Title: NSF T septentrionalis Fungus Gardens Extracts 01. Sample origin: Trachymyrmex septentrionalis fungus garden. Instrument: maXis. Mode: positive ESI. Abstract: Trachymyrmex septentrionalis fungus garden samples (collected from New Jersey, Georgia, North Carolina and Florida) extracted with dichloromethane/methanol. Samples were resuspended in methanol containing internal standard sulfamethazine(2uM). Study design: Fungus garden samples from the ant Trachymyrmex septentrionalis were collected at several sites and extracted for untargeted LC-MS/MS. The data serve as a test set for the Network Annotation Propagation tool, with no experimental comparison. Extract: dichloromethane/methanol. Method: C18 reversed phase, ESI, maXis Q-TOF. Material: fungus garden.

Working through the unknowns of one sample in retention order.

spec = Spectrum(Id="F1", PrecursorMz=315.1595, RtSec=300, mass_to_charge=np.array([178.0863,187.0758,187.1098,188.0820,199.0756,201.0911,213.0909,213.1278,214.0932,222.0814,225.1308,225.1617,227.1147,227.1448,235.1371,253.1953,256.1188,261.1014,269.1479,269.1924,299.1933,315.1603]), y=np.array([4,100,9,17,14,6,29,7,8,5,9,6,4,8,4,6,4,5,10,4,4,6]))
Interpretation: C19H23O4+; most likely C19H22O4 as [M+H]+. No structure assigned. This scan alone may not settle the call.
Peaks: 187.0758: C12H11O2+; 199.0756: C13H11O2+; 201.0911: C13H13O2+; 213.0909: C14H13O2+; 213.1278: C15H17O+; 315.1603: C19H23O4+ precursor

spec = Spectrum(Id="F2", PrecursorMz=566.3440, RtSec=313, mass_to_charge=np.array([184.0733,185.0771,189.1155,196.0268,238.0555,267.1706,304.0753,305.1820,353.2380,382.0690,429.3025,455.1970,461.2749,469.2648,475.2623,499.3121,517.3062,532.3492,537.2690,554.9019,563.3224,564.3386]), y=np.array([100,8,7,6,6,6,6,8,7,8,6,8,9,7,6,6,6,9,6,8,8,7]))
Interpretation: Ion formula probably C27H53NO9P+. This scan alone may not settle the call.
Peaks: 184.0733: C5H15NO4P+; 267.1706: C12H28O4P+

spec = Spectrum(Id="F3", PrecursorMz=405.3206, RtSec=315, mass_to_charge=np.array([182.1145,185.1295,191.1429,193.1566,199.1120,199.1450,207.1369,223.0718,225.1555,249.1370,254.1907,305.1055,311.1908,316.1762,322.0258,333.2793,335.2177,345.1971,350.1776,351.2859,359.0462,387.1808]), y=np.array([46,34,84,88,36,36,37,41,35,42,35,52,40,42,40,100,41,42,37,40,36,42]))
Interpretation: Ion formula probably C22H45O6+. Much of the strong signal is not assigned to this ion.

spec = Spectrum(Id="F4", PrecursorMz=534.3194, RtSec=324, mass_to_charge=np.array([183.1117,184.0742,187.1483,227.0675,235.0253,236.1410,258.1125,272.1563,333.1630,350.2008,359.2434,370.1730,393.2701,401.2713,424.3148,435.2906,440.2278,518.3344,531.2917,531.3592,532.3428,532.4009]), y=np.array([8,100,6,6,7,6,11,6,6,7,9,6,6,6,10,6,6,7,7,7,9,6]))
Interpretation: Ion formula probably C26H49NO8P+.

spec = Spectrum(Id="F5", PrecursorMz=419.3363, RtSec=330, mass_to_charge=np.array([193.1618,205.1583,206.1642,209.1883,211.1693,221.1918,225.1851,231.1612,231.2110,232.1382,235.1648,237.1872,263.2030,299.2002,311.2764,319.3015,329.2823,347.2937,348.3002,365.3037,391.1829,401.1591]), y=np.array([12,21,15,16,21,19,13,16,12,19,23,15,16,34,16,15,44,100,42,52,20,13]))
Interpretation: Ion formula probably C23H47O6+.

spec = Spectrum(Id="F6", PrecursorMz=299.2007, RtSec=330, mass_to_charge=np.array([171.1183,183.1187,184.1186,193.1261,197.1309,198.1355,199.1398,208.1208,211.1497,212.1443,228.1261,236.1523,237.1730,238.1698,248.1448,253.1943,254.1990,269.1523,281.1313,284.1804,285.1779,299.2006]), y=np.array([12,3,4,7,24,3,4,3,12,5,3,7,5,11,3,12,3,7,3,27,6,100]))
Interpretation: Ion formula C20H27O2+; adduct and structure open. This scan alone may not settle the call.

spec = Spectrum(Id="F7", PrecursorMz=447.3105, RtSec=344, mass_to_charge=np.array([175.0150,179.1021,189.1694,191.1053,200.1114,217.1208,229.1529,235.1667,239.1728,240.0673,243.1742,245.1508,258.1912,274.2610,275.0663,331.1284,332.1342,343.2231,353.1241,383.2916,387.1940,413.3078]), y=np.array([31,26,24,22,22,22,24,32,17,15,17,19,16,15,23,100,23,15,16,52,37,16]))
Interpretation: Ion formula probably C27H43O5+. This scan alone may not settle the call. Much of the strong signal is not assigned to this ion.

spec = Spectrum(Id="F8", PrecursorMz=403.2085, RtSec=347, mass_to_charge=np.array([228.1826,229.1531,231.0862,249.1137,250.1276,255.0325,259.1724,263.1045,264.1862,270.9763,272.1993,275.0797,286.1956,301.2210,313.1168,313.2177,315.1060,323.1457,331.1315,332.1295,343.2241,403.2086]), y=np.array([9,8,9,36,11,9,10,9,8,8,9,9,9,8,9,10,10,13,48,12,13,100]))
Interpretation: Ion formula probably C21H32NaO6+. This scan alone may not settle the call.

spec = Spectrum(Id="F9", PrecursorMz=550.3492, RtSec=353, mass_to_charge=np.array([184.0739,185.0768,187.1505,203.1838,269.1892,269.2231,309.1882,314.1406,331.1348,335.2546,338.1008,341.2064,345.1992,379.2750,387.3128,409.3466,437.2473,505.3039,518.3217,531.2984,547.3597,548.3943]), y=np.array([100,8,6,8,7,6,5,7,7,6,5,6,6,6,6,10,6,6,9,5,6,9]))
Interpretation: C27H53NO8P+; most likely C27H52NO8P as [M+H]+. No structure assigned. Likely class: Glycerophospholipids.
Peaks: 184.0739: C5H15NO4P+; 269.1892: C19H25O+; 338.1008: C12H21NO8P+; 518.3217: C26H49NO7P+

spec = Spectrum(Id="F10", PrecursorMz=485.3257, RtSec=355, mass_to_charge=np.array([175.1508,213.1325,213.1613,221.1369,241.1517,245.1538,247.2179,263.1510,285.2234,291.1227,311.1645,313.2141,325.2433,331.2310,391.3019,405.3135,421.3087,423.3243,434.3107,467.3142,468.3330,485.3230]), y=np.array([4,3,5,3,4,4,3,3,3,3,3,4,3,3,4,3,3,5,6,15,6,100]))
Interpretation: Ion formula C30H45O5+; adduct and structure open.

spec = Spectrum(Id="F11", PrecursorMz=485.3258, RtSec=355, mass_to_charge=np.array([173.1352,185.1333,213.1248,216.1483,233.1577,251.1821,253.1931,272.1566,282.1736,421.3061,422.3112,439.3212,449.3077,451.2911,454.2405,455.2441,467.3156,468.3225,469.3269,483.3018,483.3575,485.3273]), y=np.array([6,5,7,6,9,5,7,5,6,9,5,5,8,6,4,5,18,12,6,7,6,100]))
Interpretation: Ion formula C30H45O5+; adduct and structure open.

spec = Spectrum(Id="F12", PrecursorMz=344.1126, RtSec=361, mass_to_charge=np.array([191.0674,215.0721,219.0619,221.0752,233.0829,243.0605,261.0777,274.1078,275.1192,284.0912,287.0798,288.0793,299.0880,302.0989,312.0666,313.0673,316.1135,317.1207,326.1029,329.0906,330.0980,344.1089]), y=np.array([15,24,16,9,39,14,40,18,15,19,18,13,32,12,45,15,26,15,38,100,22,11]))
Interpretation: [M+H]+ of C18H17NO6; probably Usenamine A, CC(=O)c1c(O)c(C)c(O)c2c1OC1=CC(=O)C(=C(C)N)C(=O)C12C or a near isomer. Likely class: Benzene and substituted derivatives.
Candidates for C18H17NO6 [M+H]+, with the chance of each: Usenamine A, CC(=O)c1c(O)c(C)c(O)c2c1OC1=CC(=O)C(=C(C)N)C(=O)C12C: 0.46; none of these: 0.54
Peaks: 215.0721: C16H9N+•; 233.0829: C16H11NO+•; 261.0777: C17H11NO2+•; 274.1078: C15H16NO4+; 284.0912: C16H14NO4+; 287.0798: C15H13NO5+•; 326.1029: C18H16NO5+; 329.0906: C17H15NO6+•; 330.0980: C17H16NO6+; 344.1089: C18H18NO6+ precursor

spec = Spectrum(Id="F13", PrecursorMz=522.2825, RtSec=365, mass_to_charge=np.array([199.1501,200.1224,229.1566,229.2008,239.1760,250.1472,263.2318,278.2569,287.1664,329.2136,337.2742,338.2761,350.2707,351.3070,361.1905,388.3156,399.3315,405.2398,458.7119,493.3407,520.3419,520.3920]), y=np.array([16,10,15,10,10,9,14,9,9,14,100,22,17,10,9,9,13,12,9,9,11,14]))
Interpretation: Ion formula probably C24H45NO9P+. This scan alone may not settle the call.

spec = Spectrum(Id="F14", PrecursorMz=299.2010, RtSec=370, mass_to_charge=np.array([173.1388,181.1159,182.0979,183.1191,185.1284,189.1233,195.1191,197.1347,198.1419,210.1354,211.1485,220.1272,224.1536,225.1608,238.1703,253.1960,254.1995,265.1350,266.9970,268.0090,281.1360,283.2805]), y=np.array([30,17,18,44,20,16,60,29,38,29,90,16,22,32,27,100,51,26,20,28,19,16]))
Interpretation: Ion formula probably C20H27O2+. Much of the strong signal is not assigned to this ion.

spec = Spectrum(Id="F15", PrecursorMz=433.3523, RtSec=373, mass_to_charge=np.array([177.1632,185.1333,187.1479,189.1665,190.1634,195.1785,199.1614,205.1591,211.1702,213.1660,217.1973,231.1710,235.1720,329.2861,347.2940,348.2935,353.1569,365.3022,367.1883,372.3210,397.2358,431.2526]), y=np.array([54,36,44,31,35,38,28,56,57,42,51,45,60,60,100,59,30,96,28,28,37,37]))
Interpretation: Ion formula probably C24H49O6+. Much of the strong signal is not assigned to this ion.

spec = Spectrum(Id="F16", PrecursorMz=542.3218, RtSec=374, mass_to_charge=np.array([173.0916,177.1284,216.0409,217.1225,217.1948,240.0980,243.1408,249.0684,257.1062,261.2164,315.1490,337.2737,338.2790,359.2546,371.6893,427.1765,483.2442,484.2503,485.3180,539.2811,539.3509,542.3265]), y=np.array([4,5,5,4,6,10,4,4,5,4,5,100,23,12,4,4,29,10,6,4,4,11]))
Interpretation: C26H50NNaO7P+; most likely C26H50NO7P as [M+Na]+. No structure assigned. Likely class: Glycerophospholipids.
Peaks: 217.1225: C14H17O2+; 217.1948: C16H25+; 337.2737: C21H37O3+; 359.2546: C21H36NaO3+; 542.3265: C26H50NNaO7P+ precursor

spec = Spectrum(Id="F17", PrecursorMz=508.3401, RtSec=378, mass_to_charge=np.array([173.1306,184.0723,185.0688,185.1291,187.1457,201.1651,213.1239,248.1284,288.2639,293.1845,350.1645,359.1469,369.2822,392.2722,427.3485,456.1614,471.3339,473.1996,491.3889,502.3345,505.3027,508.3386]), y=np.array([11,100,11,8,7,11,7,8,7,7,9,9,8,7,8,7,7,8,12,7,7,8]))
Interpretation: Ion formula probably C25H51NO7P+. Likely class: Glycerophospholipids.
Peaks: 184.0723: C5H15NO4P+; 185.0688: C8H11NO4+•; 213.1239: C8H22O4P+; 248.1284: C14H18NO3+; 508.3386: C25H51NO7P+ precursor

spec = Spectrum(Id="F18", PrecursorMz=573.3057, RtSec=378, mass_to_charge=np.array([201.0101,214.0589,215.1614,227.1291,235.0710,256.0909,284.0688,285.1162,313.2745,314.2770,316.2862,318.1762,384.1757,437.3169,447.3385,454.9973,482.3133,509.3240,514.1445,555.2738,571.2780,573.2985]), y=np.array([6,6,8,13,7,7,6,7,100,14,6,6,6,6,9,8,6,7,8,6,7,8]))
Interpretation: A weak lead: LPI 16:0, C25H49O12P, [M+H]+. This scan alone may not settle the call.
Peaks: 313.2745: C19H37O3+; 573.2985: C25H50O12P+ precursor

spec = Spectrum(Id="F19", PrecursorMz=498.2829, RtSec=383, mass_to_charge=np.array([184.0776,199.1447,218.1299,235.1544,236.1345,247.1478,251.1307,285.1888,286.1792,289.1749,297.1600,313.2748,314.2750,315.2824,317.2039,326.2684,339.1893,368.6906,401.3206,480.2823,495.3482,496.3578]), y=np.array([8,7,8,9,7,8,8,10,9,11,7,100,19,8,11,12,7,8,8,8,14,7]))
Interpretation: Probably LPS 16:0, C22H44NO9P, as [M+H]+.
Peaks: 235.1544: C11H23O5+; 247.1478: C19H19+; 313.2748: C19H37O3+; 326.2684: C19H36NO3+

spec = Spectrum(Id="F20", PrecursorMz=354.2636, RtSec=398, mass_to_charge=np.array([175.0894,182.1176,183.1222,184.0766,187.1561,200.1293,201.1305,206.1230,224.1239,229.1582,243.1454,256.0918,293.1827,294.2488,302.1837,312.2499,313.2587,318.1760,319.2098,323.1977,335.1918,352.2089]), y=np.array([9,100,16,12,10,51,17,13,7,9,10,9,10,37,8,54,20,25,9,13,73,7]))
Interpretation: Ion formula C20H36NO4+; adduct and structure open. Much of the strong signal is not assigned to this ion.

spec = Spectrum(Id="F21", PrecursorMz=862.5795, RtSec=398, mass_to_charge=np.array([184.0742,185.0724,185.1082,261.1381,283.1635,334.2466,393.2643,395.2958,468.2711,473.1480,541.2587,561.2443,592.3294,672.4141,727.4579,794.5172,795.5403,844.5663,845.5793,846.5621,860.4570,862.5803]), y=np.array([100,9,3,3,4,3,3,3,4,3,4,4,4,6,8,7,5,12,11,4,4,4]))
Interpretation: C45H85NO12P+; most likely C45H84NO12P as [M+H]+. No structure assigned.

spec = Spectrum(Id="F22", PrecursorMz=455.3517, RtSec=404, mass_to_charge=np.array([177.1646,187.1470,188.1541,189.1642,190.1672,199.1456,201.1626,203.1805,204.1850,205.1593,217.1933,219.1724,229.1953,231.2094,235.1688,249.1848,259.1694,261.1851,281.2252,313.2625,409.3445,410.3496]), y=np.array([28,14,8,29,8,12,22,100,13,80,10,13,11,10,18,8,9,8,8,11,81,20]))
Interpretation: Ion formula C30H47O3+; adduct and structure open. This scan alone may not settle the call.
Candidates for C30H48O4 [M+H-H2O]+, with the chance of each: Hederagenin, CC1(C)CCC2(C(=O)O)CCC3(C)C(=CCC4C5(C)CCC(O)C(C)(CO)C5CCC43C)C2C1: 0.15; Echinocystic acid, CC1(C)CCC2(C(=O)O)C(O)CC3(C)C(=CCC4C5(C)CCC(O)C(C)(C)C5CCC43C)C2C1: 0.06; Corosolic acid, CC1CCC2(C(=O)O)CCC3(C)C(=CCC4C5(C)CC(O)C(O)C(C)(C)C5CCC43C)C2C1C: 0.03; none of these: 0.76
Peaks: 177.1646: C13H21+; 187.1470: C14H19+; 189.1642: C14H21+; 205.1593: C14H21O+; 229.1953: C17H25+; 235.1688: C15H23O2+; 249.1848: C16H25O2+; 259.1694: C17H23O2+; 261.1851: C17H25O2+; 281.2252: C21H29+; 409.3445: C29H45O+
